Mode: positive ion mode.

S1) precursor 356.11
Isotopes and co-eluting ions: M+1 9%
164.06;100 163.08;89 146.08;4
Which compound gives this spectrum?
Composition C16H19O9+; not identified further. The selected precursor is its M+1 isotope peak. Eluted at 1075 s. CE 35.

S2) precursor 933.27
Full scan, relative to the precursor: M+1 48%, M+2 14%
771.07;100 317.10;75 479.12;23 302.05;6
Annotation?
Ion formula probably C43H49O23+. Eluted at 1157 s. CE 35.

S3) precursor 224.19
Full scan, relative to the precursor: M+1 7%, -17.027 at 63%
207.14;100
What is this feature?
Ion formula probably C10H26NO4+. This ion alone may not settle the call. Eluted at 1504 s. CE 35.

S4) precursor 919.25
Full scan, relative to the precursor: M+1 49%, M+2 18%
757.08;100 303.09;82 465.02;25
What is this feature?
Ion formula probably C42H47O23+. A better scan would help confirm this. Estimated probability 0.70. Eluted at 1114 s. CE 35.

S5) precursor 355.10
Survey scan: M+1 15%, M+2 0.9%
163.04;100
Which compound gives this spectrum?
Composition C16H19O9+; not identified further. A better scan would help confirm this. Eluted at 1076 s. CE 35.

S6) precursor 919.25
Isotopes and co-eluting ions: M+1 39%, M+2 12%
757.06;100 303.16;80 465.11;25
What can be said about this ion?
Ion formula probably C42H47O23+. Estimated probability 0.71. Eluted at 1112 s. CE 35.

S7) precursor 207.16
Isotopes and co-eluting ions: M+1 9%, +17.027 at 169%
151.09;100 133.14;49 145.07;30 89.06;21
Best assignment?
Ion formula probably C10H23O4+. A better scan would help confirm this. Eluted at 1501 s. CE 35.

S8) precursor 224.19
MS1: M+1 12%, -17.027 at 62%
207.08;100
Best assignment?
Ion formula probably C10H26NO4+. This ion alone may not settle the call. Eluted at 1503 s. CE 35.

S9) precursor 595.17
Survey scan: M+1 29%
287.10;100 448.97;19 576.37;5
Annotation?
Composition C27H31O15+; not identified further. Likely class: Flavonoids. A better scan would help confirm this. Estimated probability 0.92. Eluted at 1269 s. CE 35.

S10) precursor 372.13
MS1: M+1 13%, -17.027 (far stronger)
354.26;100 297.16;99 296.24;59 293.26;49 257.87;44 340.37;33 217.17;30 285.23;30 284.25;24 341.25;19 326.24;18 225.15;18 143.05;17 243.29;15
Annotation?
Composition C16H22NO9+; not identified further. This ion alone may not settle the call. Eluted at 1071 s. CE 35.

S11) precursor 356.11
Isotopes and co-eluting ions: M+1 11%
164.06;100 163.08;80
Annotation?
Likely Chlorogenic Acid, O=C(C=Cc1ccc(O)c(O)c1)OC1CC(O)(C(=O)O)CC(O)C1O or a close isomer (C16H18O9, [M+H]+). The selected precursor is its M+1 isotope peak. Estimated probability 0.79. Eluted at 1069 s. CE 35.

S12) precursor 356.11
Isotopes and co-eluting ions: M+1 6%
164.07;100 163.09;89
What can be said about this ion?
Composition C16H19O9+; not identified further. The selected precursor is its M+1 isotope peak. Eluted at 1073 s. CE 35.

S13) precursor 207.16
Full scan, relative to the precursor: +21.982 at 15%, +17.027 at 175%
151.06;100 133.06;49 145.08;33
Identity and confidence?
Ion formula probably C10H23O4+. A better scan would help confirm this. Eluted at 1499 s. CE 35.

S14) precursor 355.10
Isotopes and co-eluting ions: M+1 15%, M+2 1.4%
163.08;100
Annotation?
Likely Chlorogenic Acid, O=C(C=Cc1ccc(O)c(O)c1)OC1CC(O)(C(=O)O)CC(O)C1O or a close isomer (C16H18O9, [M+H]+). A better scan would help confirm this. Estimated probability 0.81. Eluted at 1074 s. CE 35.
Structure candidates for C16H18O9 [M+H]+, most likely first: Chlorogenic Acid, O=C(C=Cc1ccc(O)c(O)c1)OC1CC(O)(C(=O)O)CC(O)C1O 43%; Cryptochlorogenic acid, O=C(C=Cc1ccc(O)c(O)c1)OC1C(O)CC(O)(C(=O)O)CC1O 10%; 1-Caffeoylquinic acid, O=C(C=Cc1ccc(O)c(O)c1)OC1(C(=O)O)CC(O)C(O)C(O)C1 8%; O=C(C=Cc1ccc(O)c(O)c1)OC1CC(O)C(C(=O)O)C(O)C1O 3%; O=C(C=Cc1ccc(O)c(O)c1)OC(=O)C1(O)CC(O)C(O)C(O)C1 3%; something else 33%

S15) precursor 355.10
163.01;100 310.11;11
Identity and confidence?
Composition C16H19O9+; not identified further. A better scan would help confirm this. Eluted at 1085 s. CE 35.

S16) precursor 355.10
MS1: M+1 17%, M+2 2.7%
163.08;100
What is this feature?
Composition C16H19O9+; not identified further. A better scan would help confirm this. Eluted at 1078 s. CE 35.

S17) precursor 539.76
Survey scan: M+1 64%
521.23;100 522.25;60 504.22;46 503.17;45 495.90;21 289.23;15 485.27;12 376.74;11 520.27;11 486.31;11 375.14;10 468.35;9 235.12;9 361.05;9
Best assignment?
Likely multiply charged ion. This ion alone may not settle the call. Estimated probability 0.90. Eluted at 1221 s. CE 35.

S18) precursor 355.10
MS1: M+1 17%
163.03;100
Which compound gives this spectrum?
Composition C16H19O9+; not identified further. A better scan would help confirm this. Eluted at 1080 s. CE 35.

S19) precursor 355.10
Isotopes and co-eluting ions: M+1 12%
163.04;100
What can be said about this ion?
Likely Chlorogenic Acid, O=C(C=Cc1ccc(O)c(O)c1)OC1CC(O)(C(=O)O)CC(O)C1O or a close isomer (C16H18O9, [M+H]+). A better scan would help confirm this. Estimated probability 0.81. Eluted at 1082 s. CE 35.
Structure candidates for C16H18O9 [M+H]+, most likely first: Chlorogenic Acid, O=C(C=Cc1ccc(O)c(O)c1)OC1CC(O)(C(=O)O)CC(O)C1O 43%; Cryptochlorogenic acid, O=C(C=Cc1ccc(O)c(O)c1)OC1C(O)CC(O)(C(=O)O)CC1O 10%; 1-Caffeoylquinic acid, O=C(C=Cc1ccc(O)c(O)c1)OC1(C(=O)O)CC(O)C(O)C(O)C1 8%; O=C(C=Cc1ccc(O)c(O)c1)OC1CC(O)C(C(=O)O)C(O)C1O 3%; O=C(C=Cc1ccc(O)c(O)c1)OC(=O)C1(O)CC(O)C(O)C(O)C1 3%; something else 33%

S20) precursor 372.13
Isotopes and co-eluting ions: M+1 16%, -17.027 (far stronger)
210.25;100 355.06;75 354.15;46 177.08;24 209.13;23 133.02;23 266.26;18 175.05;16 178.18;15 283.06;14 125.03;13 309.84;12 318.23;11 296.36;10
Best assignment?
Composition C16H22NO9+; not identified further. This ion alone may not settle the call. Eluted at 1075 s. CE 35.

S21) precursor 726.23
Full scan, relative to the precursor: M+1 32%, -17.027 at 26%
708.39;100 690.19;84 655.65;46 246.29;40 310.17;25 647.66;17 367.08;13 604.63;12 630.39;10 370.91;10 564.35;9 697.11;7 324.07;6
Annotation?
Composition C32H40NO18+; not identified further. This ion alone may not settle the call. Eluted at 1072 s. CE 35.

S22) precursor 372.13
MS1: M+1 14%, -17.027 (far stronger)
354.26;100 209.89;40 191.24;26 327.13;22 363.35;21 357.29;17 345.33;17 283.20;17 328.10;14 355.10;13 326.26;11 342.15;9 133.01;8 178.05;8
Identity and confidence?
Composition C16H22NO9+; not identified further. This ion alone may not settle the call. Eluted at 1073 s. CE 35.

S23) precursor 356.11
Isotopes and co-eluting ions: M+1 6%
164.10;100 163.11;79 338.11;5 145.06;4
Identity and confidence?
Composition C16H19O9+; not identified further. The selected precursor is its M+1 isotope peak. Eluted at 1077 s. CE 35.

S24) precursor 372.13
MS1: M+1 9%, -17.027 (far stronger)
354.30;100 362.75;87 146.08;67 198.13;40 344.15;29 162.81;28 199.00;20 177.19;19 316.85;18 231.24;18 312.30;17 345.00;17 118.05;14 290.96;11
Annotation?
Composition C16H22NO9+; not identified further. This ion alone may not settle the call. Eluted at 1069 s. CE 35.

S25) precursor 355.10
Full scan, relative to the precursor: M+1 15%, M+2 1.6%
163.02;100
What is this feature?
Composition C16H19O9+; not identified further. A better scan would help confirm this. Eluted at 1069 s. CE 35.

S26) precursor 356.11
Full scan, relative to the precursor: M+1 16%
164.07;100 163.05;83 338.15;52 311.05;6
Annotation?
Likely Chlorogenic Acid, O=C(C=Cc1ccc(O)c(O)c1)OC1CC(O)(C(=O)O)CC(O)C1O or a close isomer (C16H18O9, [M+H]+). The selected precursor is its M+1 isotope peak. Estimated probability 0.76. Eluted at 1079 s. CE 35.

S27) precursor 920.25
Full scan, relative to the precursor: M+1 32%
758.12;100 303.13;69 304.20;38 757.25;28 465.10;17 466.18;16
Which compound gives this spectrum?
[M]+ of C42H47O23; a weak lead is Delphinidin-3-coumaroyl rutinoside-5-glucoside, CC1OC(OCC2OC(Oc3cc4c(OC5OC(CO)C(O)C(O)C5O)cc(O)cc4[o+]c3-c3cc(O)c(O)c(O)c3)C(O)C(O)C2O)C(O)C(O)C1OC(=O)C=Cc1ccc(O)cc1 or something close to it. The selected precursor is its M+1 isotope peak. Estimated probability 0.66. Eluted at 1113 s. CE 35.

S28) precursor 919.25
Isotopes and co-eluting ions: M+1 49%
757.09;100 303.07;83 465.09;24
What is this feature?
Ion formula probably C42H47O23+. A better scan would help confirm this. Eluted at 1118 s. CE 35.

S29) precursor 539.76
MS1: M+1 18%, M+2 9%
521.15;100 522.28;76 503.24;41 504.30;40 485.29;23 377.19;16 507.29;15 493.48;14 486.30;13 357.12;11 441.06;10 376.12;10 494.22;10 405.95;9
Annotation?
Likely multiply charged ion. This ion alone may not settle the call. Estimated probability 0.90. Eluted at 1227 s. CE 35.

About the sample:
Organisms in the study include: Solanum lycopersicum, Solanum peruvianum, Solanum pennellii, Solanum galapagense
Instrument: LTQ-FT (Thermo Fisher Scientific)
Sample: cultivar: LA0372; organism: Solanum peruvianum; tissue: fruit
Project: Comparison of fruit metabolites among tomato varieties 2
